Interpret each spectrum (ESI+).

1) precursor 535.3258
[119.0854,99] (C9H11+), [145.1006,89] (C11H13+), [147.1165,68] (C11H15+), [159.1168,90] (C12H15+)
[171.1164,82] (C13H15+), [173.1324,100] (C13H17+), [185.1325,61] (C14H17+), [197.1319,63] (C15H17+)
[199.1477,59] (C15H19+), [417.2782,64] (C29H37O2+ (CH10O6 lost))
Result: Tentatively CC1(CO)CC(O)C2(C(=O)O)CCC34CC3(C=CC3C5(C)C(O)C(O)C(O)C(C)(CO)C5CCC34C)C2C1 (C30H46O8, [M+H]+). RT = 166 s.
Chance of each structure for C30H46O8 [M+H]+: CC1(CO)CC(O)C2(C(=O)O)CCC34CC3(C=CC3C5(C)C(O)C(O)C(O)C(C)(CO)C5CCC34C)C2C1 (0.63); CC1(CO)CC(O)C2(C(=O)O)CCC34CC3(C=CC3C5(C)CC(O)C(O)C(CO)(CO)C5CCC34C)C2C1 (0.11); other (0.26)

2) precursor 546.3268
[81.0698,90] (C6H9+), [93.0698,100] (C7H9+), [95.0855,91] (C7H11+), [105.0699,62] (C8H9+)
[107.0854,73] (C8H11+), [133.1010,69] (C10H13+), [145.1009,55] (C11H13+), [147.1166,66] (C11H15+)
[159.1165,81] (C12H15+), [187.1481,61] (C14H19+)
Result: Ion formula probably C27H48NO10+. RT = 248 s

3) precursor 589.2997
[71.0491,78] (C4H7O+), [83.0490,10] (C5H7O+), [85.0284,100] (C4H5O2+), [105.0699,16] (C8H9+)
[129.0544,20] (C6H9O3+), [145.1010,10] (C11H13+), [225.1633,18] (C17H21+), [251.1789,10] (C19H23+)
[347.2000,37] (C24H27O2+), [365.2106,22] (C24H29O3+)
Result: [M+H]+ of C32H44O10; a weak lead is CC(=O)OC1CC2C(CCC3=CC(OC4OC(C)C(O)C(O)C4O)CCC32C)C2(O)CCC(c3ccc(=O)oc3)C12C or something close to it. RT = 270 s

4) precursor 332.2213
[69.0335,50] (C4H5O+), [69.0699,18] (C5H9+), [93.0697,51] (C7H9+), [94.0732,19]
[95.0854,23] (C7H11+), [110.0601,41] (C6H8NO+), [111.0633,19], [119.0855,19] (C9H11+)
[164.1068,100] (C10H14NO+ (C10H16O2 lost)), [165.1104,100]
Result: Ion formula probably C20H30NO3+. RT = 336 s

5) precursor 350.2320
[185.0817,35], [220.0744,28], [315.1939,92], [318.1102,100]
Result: The ion is C20H32NO4+. RT = 348 s

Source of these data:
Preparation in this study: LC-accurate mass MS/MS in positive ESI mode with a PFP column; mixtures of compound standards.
Sample: material: mixture of reference compounds (metabolites and exposome chemicals); method: positive ESI, PFP column; run type: standard
Dataset: 2022 CASMI Contest - Raw Data
Keywords: CASMI Metabolomics
Repository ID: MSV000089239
